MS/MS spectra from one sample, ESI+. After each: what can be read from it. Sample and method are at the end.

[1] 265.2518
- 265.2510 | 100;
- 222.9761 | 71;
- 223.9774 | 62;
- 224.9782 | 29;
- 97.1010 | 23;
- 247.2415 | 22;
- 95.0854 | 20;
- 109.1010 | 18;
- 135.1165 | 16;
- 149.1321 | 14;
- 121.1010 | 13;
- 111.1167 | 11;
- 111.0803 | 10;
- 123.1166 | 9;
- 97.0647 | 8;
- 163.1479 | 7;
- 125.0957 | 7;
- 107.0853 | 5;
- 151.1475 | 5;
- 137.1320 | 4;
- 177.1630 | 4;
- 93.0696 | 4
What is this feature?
Losses from the precursor: H2O to 247.2415. Fragments: 247.2415 C18H31+, 109.1010 C8H13+, 97.1010 C7H13+, 95.0854 C7H11+. Composition C18H33O+; not identified further. Likely class: Fatty Acyls. Confidence 1.00. Retention 4815 s.

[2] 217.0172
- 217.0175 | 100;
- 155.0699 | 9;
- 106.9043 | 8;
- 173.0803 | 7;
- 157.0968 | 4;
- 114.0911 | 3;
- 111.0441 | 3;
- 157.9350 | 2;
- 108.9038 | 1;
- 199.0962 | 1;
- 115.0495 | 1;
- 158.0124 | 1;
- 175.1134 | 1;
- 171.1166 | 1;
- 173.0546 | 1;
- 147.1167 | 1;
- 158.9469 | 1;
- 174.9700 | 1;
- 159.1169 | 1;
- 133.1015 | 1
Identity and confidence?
By mass alone: 111.0441 C6H7O2+. Retention 4816 s.

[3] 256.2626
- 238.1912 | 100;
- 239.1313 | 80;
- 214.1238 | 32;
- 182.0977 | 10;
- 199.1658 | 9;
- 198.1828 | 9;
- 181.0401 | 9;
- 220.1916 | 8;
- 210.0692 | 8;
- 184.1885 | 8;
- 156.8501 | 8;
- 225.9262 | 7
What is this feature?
Ion formula probably C16H34NO+. Retention 4821 s.

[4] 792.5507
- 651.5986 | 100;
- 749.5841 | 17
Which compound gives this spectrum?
Composition C45H79NO8P+; not identified further. A better scan would help confirm this. Retention 4831 s.

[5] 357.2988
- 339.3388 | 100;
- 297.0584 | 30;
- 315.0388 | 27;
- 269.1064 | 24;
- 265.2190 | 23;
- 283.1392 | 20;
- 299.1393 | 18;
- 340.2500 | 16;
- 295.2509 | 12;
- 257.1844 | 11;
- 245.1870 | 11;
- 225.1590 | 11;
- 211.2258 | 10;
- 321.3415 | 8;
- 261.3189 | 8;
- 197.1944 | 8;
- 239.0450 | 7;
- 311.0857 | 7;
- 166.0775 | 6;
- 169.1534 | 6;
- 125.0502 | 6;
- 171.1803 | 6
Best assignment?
Ion formula probably C21H41O4+. A better scan would help confirm this. Much of the strong signal is not assigned to this ion. Retention 4825 s.

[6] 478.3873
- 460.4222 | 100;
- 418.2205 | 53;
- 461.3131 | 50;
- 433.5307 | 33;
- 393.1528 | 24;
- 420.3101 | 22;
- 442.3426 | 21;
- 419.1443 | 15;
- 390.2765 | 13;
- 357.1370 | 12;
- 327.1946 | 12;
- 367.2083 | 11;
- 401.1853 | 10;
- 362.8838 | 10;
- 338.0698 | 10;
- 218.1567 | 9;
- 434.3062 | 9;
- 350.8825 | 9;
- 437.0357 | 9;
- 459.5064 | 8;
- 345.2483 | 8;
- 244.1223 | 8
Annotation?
Ion formula probably C29H52NO4+. Retention 4820 s.

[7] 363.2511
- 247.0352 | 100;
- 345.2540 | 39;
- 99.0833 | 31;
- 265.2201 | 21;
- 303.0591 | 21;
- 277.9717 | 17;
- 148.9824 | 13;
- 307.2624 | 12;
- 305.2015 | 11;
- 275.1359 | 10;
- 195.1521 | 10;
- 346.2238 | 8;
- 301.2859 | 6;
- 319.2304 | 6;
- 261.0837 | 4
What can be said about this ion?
Ion formula probably C22H35O4+. A better scan would help confirm this. Much of the strong signal is not assigned to this ion. Retention 4827 s.

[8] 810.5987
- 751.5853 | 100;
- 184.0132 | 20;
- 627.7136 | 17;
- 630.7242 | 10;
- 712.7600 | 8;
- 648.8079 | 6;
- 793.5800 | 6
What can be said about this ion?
A weak lead: PC 38:4, C46H84NO8P, [M+H]+. A better scan would help confirm this. Confidence 0.66. Retention 4834 s.

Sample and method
Species: Mus musculus
Acquired on: LTQ Orbitrap Velos
Preparation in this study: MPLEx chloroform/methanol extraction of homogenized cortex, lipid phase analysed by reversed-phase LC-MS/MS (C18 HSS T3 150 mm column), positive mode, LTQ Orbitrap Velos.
Extract: MPLEx chloroform/methanol, lipid phase
Time: 2 days
Method: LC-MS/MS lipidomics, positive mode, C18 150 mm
Material: brain cortex
Strain: C57BL/6J
Treatment: mock (PBS)
Title: Mouse cortex lipidome response to West Nile Virus
